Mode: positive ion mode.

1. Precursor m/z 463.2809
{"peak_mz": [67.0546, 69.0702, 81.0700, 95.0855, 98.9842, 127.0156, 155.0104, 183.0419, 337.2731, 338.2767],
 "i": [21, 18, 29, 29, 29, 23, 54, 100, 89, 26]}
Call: [M+H]+ of C23H43O7P; a weak lead is CCCCCC=CCC=CCCCCCCCC(=O)OCC(O)COP(=O)(O)OCC or something close to it. Class: Glycerophospholipids. Observed at 342 s.
Assigned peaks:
- 67.0546: C5H7+
- 69.0702: C5H9+
- 81.0700: C6H9+
- 95.0855: C7H11+
- 98.9842: H4O4P+
- 127.0156: C2H8O4P+
- 155.0104: C3H8O5P+
- 183.0419: C5H12O5P+
- 337.2731: C21H37O3+ loss of C2H7O4P
Structure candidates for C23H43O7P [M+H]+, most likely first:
- 0.60 CCCCCC=CCC=CCCCCCCCC(=O)OCC(O)COP(=O)(O)OCC
- 0.03 CCCCCC=CCC=CCCCCCCCC(=O)OC(CO)COP(=O)(O)OCC (in silico)
- 0.37 none of these

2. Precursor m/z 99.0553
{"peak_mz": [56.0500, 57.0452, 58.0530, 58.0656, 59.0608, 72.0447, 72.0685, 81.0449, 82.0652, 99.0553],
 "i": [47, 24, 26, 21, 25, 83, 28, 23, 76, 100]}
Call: C4H7N2O+; most likely C4H6N2O as [M+H]+. No structure assigned. Observed at 350 s.
Assigned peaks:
- 56.0500: C3H6N+ loss of HNCO
- 57.0452: C2H5N2+ loss of C2H2O
- 72.0447: C3H6NO+ loss of HCN
- 81.0449: C4H5N2+ loss of H2O
- 99.0553: C4H7N2O+ precursor

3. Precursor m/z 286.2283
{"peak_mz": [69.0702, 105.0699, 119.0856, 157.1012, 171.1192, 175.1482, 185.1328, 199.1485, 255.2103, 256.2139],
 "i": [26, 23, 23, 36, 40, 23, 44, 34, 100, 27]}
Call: Small ions: 157.1012 C12H13+, 119.0856 C9H11+, 105.0699 C8H9+, 69.0702 C5H9+. Observed at 343 s.

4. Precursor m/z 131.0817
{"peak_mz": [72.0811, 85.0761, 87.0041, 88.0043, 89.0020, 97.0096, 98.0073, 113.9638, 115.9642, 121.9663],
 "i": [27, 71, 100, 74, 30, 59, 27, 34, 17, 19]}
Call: Best ion formula, uncertain: C5H11N2O2+. Some main peaks are unassigned, so the spectrum may be mixed. Observed at 351 s.

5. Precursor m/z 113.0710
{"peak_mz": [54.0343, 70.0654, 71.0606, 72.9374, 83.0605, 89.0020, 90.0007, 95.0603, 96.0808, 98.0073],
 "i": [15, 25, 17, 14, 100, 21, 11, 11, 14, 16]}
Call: C5H9N2O+; most likely C5H8N2O as [M+H]+. No structure assigned. Observed at 340 s.
Assigned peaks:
- 54.0343: C3H4N+ loss of C2H5NO
- 70.0654: C4H8N+ loss of HNCO
- 71.0606: C3H7N2+ loss of C2H2O
- 83.0605: C4H7N2+ loss of CH2O
- 95.0603: C5H7N2+ loss of H2O

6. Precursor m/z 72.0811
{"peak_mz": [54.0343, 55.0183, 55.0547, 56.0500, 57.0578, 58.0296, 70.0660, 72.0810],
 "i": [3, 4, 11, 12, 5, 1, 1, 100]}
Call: C4H10N+; most likely C4H9N as [M+H]+. No structure assigned. Observed at 345 s.
Assigned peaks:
- 55.0547: C4H7+ loss of NH3
- 56.0500: C3H6N+ loss of CH4
- 72.0810: C4H10N+ precursor
Structure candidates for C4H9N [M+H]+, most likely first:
- 0.26 Pyrrolidine, C1CCNC1
- 0.08 3-Buten-1-amine, C=CCCN
- 0.03 cyclopropyl(methanidyl)azanium, [CH2-][NH2+]C1CC1
- 0.63 none of these

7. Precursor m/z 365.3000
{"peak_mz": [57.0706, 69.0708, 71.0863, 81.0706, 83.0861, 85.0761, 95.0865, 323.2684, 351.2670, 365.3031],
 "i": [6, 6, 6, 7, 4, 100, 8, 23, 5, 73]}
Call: Small ions: 95.0865 C7H11+, 85.0761 C4H9N2+, 81.0706 C6H9+, 71.0863 C5H11+, 69.0708 C5H9+, 57.0706 C4H9+. Observed at 353 s.

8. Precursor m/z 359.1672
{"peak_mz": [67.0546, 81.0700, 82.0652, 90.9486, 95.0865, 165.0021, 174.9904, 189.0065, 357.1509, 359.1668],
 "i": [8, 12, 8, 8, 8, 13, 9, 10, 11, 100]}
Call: Reads as iron adduct ion (FeC18H29N3O+). Observed at 342 s.

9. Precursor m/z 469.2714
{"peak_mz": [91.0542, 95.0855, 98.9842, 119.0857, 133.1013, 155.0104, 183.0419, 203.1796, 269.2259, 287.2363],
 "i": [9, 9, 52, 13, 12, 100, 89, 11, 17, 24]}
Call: Best ion formula, uncertain: C25H42O6P+. Another ion of the same compound would help confirm this. Observed at 341 s.
Assigned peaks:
- 91.0542: C7H7+
- 95.0855: C7H11+
- 98.9842: H4O4P+
- 119.0857: C9H11+
- 133.1013: C10H13+
- 155.0104: C3H8O5P+
- 183.0419: C5H12O5P+
- 203.1796: C15H23+
- 269.2259: C20H29+
- 287.2363: C20H31O+ loss of C5H11O5P

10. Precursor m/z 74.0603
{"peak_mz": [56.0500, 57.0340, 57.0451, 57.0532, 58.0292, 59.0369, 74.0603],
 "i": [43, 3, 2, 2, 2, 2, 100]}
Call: C3H8NO+; most likely C3H7NO as [M+H]+. No structure assigned. Observed at 341 s.
Assigned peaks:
- 56.0500: C3H6N+ loss of H2O
- 57.0340: C3H5O+ loss of NH3
- 58.0292: C2H4NO+ loss of CH4
- 74.0603: C3H8NO+ precursor
Structure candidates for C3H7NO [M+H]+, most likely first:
- 0.42 Aminoacetone, CC(=O)CN
- 0.06 Acetone oxime, CC(C)=NO
- 0.03 N-Methylacetamide, CNC(C)=O
- 0.03 3-Aminopropanal, NCCC=O
- 0.46 none of these

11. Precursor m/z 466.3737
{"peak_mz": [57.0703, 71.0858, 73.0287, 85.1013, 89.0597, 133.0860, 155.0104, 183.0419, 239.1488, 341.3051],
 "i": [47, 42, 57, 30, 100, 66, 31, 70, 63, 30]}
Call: C24H52NO7+; most likely C24H48O7 as [M+NH4]+. No structure assigned. Observed at 344 s.
Assigned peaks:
- 57.0703: C4H9+
- 71.0858: C5H11+
- 73.0287: C3H5O2+
- 85.1013: C6H13+
- 239.1488: C10H23O6+
- 341.3051: C21H41O3+ loss of C3H11NO4

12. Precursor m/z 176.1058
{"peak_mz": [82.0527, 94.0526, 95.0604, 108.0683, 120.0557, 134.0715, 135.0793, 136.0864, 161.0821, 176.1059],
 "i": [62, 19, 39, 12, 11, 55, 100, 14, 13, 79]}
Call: Best ion formula, uncertain: C11H14NO+. This spectrum alone may not be enough to confirm it. Observed at 349 s.

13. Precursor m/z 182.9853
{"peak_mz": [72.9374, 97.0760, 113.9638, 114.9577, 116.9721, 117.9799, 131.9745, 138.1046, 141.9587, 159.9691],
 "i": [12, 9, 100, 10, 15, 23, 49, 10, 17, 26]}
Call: Reads as inorganic or metal-containing ion. Observed at 352 s.

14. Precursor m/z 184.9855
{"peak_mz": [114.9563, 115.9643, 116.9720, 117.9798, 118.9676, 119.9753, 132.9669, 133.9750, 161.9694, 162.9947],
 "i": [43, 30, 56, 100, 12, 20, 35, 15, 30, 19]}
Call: Reads as inorganic or metal-containing ion. Observed at 348 s.

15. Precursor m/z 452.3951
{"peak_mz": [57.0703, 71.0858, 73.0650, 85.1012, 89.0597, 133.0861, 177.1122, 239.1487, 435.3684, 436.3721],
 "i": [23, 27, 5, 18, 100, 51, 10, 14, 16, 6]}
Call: [M+NH4]+ of C24H50O6; a weak lead is CCCCCCCCCCCCCCOCCOCCOCCOCCOCCO or something close to it. Class: Organooxygen compounds. This scan alone may not settle the call. Observed at 347 s.
Assigned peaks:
- 57.0703: C4H9+
- 71.0858: C5H11+
- 73.0650: C4H9O+
- 85.1012: C6H13+
- 239.1487: C10H23O6+
- 435.3684: C24H51O6+ loss of NH3
Structure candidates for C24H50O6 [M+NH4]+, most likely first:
- 0.50 CCCCCCCCCCCCCCOCCOCCOCCOCCOCCO
- 0.50 none of these

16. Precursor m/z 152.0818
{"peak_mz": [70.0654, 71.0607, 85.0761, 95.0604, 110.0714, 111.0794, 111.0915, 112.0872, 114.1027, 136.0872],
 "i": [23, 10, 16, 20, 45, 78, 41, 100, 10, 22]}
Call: C7H10N3O+; most likely C7H9N3O as [M+H]+. No structure assigned. Observed at 345 s.
Assigned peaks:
- 70.0654: C4H8N+ loss of C3H2N2O
- 71.0607: C3H7N2+ loss of C4H3NO
- 85.0761: C4H9N2+ loss of C3HNO
- 95.0604: C5H7N2+ loss of C2H3NO
- 110.0714: C5H8N3+ loss of C2H2O

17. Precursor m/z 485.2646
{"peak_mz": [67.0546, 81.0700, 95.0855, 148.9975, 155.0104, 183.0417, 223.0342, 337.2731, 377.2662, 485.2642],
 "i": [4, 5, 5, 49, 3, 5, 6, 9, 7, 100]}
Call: [M+Na]+ of C23H43O7P; a weak lead is CCCCCC=CCC=CCCCCCCCC(=O)OCC(O)COP(=O)(O)OCC or something close to it. Class: Glycerophospholipids. Observed at 350 s.
Assigned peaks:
- 67.0546: C5H7+
- 81.0700: C6H9+
- 95.0855: C7H11+
- 148.9975: C2H7NaO4P+
- 223.0342: C5H13NaO6P+
- 485.2642: C23H43NaO7P+ precursor
Structure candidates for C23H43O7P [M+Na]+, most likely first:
- 0.38 CCCCCC=CCC=CCCCCCCCC(=O)OCC(O)COP(=O)(O)OCC
- 0.08 CCCCCC=CCC=CCCCCCCCC(=O)OCC(O)COP(=O)(OC)OC (in silico)
- 0.54 none of these

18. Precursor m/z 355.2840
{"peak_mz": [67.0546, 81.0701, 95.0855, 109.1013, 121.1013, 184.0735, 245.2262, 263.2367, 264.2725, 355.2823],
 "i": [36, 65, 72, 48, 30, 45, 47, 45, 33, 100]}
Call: Small ions: 121.1013 C9H13+, 109.1013 C8H13+, 95.0855 C7H11+, 81.0701 C6H9+, 67.0546 C5H7+. Observed at 337 s.

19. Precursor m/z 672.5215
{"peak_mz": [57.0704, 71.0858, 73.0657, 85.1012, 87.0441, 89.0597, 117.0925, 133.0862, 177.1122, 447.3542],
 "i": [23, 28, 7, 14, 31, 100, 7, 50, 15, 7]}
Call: [M+NH4]+ of C34H70O11; a weak lead is CCCCCCCCCCCCCCOCCOCCOCCOCCOCCOCCOCCOCCOCCOCCO or something close to it. Observed at 346 s.
Assigned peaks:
- 57.0704: C4H9+
- 71.0858: C5H11+
- 73.0657: C4H9O+
- 85.1012: C6H13+
- 87.0441: C4H7O2+
- 89.0597: C4H9O2+
- 133.0862: C6H13O3+
- 177.1122: C8H17O4+
Structure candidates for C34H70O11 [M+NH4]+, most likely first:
- 0.59 CCCCCCCCCCCCCCOCCOCCOCCOCCOCCOCCOCCOCCOCCOCCO
- 0.41 none of these

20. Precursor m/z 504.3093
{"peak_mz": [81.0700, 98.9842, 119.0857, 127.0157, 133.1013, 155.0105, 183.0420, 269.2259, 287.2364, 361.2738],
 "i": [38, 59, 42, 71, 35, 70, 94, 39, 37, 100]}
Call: C25H47NO7P+; most likely C25H43O7P as [M+NH4]+. No structure assigned. Observed at 338 s.
Assigned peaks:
- 81.0700: C6H9+
- 98.9842: H4O4P+
- 119.0857: C9H11+
- 127.0157: C2H8O4P+
- 133.1013: C10H13+
- 155.0105: C3H8O5P+
- 183.0420: C5H12O5P+
- 269.2259: C20H29+
- 287.2364: C20H31O+
- 361.2738: C23H37O3+ loss of C2H10NO4P
Structure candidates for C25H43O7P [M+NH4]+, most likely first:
- 0.17 CCCCCC=CCC=CCC=CCC=CCCCC(=O)OCC(O)COP(=O)(O)OCC (in silico)
- 0.04 CCCCCC=CCC=CCC=CCC=CCCCC(=O)OC(CO)COP(=O)(O)OCC (in silico)
- 0.79 none of these

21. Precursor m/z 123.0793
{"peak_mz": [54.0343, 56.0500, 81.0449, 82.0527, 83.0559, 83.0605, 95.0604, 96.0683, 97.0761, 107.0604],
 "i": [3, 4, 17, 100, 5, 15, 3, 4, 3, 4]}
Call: Small ions: 83.0605 C4H7N2+, 81.0449 C4H5N2+. Observed at 354 s.

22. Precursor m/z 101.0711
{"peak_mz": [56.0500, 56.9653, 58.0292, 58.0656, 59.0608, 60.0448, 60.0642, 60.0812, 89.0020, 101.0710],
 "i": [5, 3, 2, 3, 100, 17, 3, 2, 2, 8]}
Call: C4H9N2O+; most likely C4H8N2O as [M+H]+. No structure assigned. Observed at 338 s.
Assigned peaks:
- 56.0500: C3H6N+ loss of CH3NO
- 59.0608: C2H7N2+ loss of C2H2O
- 60.0448: C2H6NO+ loss of C2H3N
- 101.0710: C4H9N2O+ precursor

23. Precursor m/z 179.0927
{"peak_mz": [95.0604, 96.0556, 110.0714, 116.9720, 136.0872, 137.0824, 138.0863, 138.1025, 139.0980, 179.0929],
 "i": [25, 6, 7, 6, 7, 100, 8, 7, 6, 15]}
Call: C8H11N4O+; most likely C8H10N4O as [M+H]+. No structure assigned. Observed at 344 s.
Assigned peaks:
- 95.0604: C5H7N2+ loss of C3H4N2O
- 96.0556: C4H6N3+ loss of C4H5NO
- 110.0714: C5H8N3+ loss of C3H3NO
- 136.0872: C7H10N3+ loss of HNCO
- 137.0824: C6H9N4+ loss of C2H2O
- 179.0929: C8H11N4O+ precursor

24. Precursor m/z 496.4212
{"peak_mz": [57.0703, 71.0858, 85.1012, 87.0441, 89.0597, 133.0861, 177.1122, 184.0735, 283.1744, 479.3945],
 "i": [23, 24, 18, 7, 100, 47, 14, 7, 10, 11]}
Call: [M+NH4]+ of C26H54O7; a weak lead is 3,6,9,12,15,18-Hexaoxadotriacontan-1-ol, CCCCCCCCCCCCCCOCCOCCOCCOCCOCCOCCO or something close to it. Class: Organooxygen compounds. Observed at 346 s.
Assigned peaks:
- 57.0703: C4H9+
- 71.0858: C5H11+
- 85.1012: C6H13+
- 87.0441: C4H7O2+
- 283.1744: C12H27O7+
- 479.3945: C26H55O7+ loss of NH3
Structure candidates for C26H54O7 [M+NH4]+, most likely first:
- 0.57 3,6,9,12,15,18-Hexaoxadotriacontan-1-ol, CCCCCCCCCCCCCCOCCOCCOCCOCCOCCOCCO
- 0.43 none of these

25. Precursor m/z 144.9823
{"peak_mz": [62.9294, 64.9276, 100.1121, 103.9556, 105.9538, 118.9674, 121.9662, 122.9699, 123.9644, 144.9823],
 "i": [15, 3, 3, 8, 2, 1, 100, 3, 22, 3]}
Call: Reads as inorganic or metal-containing ion. Observed at 348 s.

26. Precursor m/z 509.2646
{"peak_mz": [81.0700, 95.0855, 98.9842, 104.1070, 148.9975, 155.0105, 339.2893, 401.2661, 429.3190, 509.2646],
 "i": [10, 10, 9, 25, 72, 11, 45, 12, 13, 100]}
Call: C25H43NaO7P+; most likely C25H43O7P as [M+Na]+. No structure assigned. Observed at 340 s.
Assigned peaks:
- 81.0700: C6H9+
- 95.0855: C7H11+
- 148.9975: C2H7NaO4P+
- 509.2646: C25H43NaO7P+ precursor
Structure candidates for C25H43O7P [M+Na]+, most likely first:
- 0.16 CCCCCC=CCC=CCC=CCC=CCCCC(=O)OCC(O)COP(=O)(O)OCC (in silico)
- 0.84 none of these

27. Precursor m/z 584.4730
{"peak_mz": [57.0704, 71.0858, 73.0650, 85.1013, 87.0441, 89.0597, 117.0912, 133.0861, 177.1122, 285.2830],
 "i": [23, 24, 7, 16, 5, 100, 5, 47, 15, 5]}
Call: [M+NH4]+ of C30H62O9; a weak lead is CCCCCCCCCCCCCCOCCOCCOCCOCCOCCOCCOCCOCCO or something close to it. Observed at 346 s.
Assigned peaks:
- 57.0704: C4H9+
- 71.0858: C5H11+
- 73.0650: C4H9O+
- 85.1013: C6H13+
- 87.0441: C4H7O2+
- 89.0597: C4H9O2+
- 117.0912: C6H13O2+
- 133.0861: C6H13O3+
- 177.1122: C8H17O4+
Structure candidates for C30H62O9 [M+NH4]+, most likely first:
- 0.50 CCCCCCCCCCCCCCOCCOCCOCCOCCOCCOCCOCCOCCO
- 0.50 none of these

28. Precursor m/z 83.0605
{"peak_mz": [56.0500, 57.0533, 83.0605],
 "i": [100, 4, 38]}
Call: C4H7N2+; most likely C4H6N2 as [M+H]+. No structure assigned. Observed at 339 s.
Assigned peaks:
- 56.0500: C3H6N+ loss of HCN
- 83.0605: C4H7N2+ precursor
Structure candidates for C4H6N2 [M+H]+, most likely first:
- 0.39 Fomepizole, Cc1cn[nH]c1
- 0.09 4-methylimidazole, Cc1cnc[nH]1
- 0.52 none of these

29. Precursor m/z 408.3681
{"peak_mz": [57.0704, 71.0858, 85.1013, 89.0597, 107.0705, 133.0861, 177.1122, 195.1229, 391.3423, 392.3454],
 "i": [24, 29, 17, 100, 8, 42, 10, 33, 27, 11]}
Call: [M+NH4]+ of C22H46O5; a weak lead is 2-[2-[2-(2-tetradecoxyethoxy)ethoxy]ethoxy]ethanol, CCCCCCCCCCCCCCOCCOCCOCCOCCO or something close to it. Observed at 348 s.
Assigned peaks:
- 57.0704: C4H9+
- 71.0858: C5H11+
- 85.1013: C6H13+
- 107.0705: C4H11O3+
- 195.1229: C8H19O5+
- 391.3423: C22H47O5+ loss of NH3
Structure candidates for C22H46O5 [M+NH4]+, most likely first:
- 0.69 2-[2-[2-(2-tetradecoxyethoxy)ethoxy]ethoxy]ethanol, CCCCCCCCCCCCCCOCCOCCOCCOCCO
- 0.31 none of these

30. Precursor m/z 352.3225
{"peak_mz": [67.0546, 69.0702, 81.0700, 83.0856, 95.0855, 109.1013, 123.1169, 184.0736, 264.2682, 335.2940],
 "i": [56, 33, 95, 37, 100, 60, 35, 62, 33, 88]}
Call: Ranked ion formulas (unconfirmed): C22H42NO2+ (score 0.72, explains 85%). The first would be C22H41NO2 as [M+H]+. If C22H42NO2+: fragments: 335.2940 C22H39O2+, 264.2682 C18H34N+, 123.1169 C9H15+, 109.1013 C8H13+, 95.0855 C7H11+, 83.0856 C6H11+, 81.0700 C6H9+, 69.0702 C5H9+, 67.0546 C5H7+. Observed at 339 s.

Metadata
Species: Mus musculus
Mass spectrometer: Q-Exactive
Preparation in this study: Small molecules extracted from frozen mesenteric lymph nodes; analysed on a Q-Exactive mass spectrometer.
Medium: high-fat diet
Material: mesenteric lymph node
Time: 6 weeks
Latitude and longitude as deposited: 32.84 N, 117.26 W
Treatment: room air control
Genotype: LDLR knockout
Title: Mouse Mesenteric Lymph Node Metabolites
Accession: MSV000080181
